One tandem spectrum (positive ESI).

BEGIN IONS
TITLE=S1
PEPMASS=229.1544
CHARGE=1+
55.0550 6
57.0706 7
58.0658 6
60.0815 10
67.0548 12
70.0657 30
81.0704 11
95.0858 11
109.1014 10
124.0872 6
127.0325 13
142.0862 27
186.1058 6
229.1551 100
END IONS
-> Tentative composition C11H21N2O3+. Retention 188 s.
Fragment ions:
  55.0550 C4H7+
  57.0706 C4H9+
  58.0658 C3H8N+
  60.0815 C3H10N+
  67.0548 C5H7+
  70.0657 C4H8N+
  81.0704 C6H9+
  95.0858 C7H11+
  109.1014 C8H13+
  142.0862 C7H12NO2+ loss of C4H9NO
  229.1551 C11H21N2O3+ precursor

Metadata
Organism: Mus musculus
Mass spectrometer: Q Exactive
Sample metadata: treatment: carnitine; latitude and longitude as deposited: 35.19 N, 97.44 W; method: C8 column, positive mode, Q Exactive; material: heart slices; extract: methanol-water (1:1)
Title: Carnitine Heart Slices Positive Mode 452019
